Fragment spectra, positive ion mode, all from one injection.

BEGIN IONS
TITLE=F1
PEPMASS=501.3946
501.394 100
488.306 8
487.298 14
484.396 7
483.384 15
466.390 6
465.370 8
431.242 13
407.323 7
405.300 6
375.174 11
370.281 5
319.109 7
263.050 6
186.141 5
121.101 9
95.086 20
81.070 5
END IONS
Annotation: Best ion formula, uncertain: C32H53O4+. Observed at 9.7 min.

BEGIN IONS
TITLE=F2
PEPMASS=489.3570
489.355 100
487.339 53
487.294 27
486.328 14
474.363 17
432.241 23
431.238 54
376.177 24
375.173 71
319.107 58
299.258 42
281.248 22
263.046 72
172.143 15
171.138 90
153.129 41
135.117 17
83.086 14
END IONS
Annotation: By mass alone: 153.129 C10H17O+, 135.117 C10H15+, 83.086 C6H11+. No confident formula. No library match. Observed at 9.8 min.

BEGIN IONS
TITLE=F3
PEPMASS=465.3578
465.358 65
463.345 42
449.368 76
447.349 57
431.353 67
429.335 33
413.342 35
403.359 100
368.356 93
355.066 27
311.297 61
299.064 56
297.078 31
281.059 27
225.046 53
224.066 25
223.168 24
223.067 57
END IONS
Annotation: Best ion formula, uncertain: C28H49O5+. Some main peaks are unassigned, so the spectrum may be mixed. Observed at 9.7 min.

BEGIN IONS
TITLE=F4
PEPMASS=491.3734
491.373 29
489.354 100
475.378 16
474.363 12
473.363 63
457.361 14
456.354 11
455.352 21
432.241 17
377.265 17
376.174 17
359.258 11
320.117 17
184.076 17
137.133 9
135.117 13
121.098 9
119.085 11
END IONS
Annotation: Ion formula C30H51O5+; adduct and structure open. Observed at 9.7 min.

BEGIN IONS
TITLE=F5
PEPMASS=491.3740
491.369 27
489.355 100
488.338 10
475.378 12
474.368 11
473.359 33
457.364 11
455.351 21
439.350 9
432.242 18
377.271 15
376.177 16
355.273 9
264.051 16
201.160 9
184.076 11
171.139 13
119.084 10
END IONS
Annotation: Best ion formula, uncertain: C30H51O5+. Observed at 9.8 min.

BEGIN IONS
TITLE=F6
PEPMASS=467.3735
467.372 20 precursor
465.363 19
450.368 33
449.365 54 C28H49O4+ (loss of H2O)
447.351 36
432.350 28
431.353 100 C28H47O3+ (loss of 2 H2O)
429.338 35
417.374 17
415.356 19
414.352 21 C28H46O2+•
413.344 50 C28H45O2+ (loss of 3 H2O)
403.357 59 C27H47O2+ (loss of CH2O2 + H2O)
368.350 59
311.294 56 C20H39O2+ (loss of C8H12O3)
184.075 21 C9H12O4+•
161.133 19 C12H17+
99.081 21 C6H11O+
END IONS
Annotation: Best ion formula, uncertain: C28H51O5+. Estimated probability 0.81. Observed at 9.8 min.

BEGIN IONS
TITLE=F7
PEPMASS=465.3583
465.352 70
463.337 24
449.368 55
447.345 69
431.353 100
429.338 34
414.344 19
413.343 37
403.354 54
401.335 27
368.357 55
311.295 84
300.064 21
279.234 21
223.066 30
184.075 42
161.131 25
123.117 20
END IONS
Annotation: Mass differences fit 2 H2O to 429.338. By mass alone: 123.117 C9H15+. No confident formula. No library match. Observed at 9.8 min.

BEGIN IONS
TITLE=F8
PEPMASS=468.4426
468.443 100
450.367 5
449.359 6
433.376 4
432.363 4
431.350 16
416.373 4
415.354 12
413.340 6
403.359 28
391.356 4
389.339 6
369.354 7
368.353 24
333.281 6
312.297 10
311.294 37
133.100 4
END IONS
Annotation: Best ion formula, uncertain: C29H58NO3+. Observed at 9.7 min.

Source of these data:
Sample origin: Homo sapiens
Acquired on: maXis 4G
Preparation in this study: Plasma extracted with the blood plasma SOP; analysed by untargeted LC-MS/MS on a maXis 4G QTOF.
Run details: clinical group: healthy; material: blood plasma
Study: Nobel twin study blood plasma
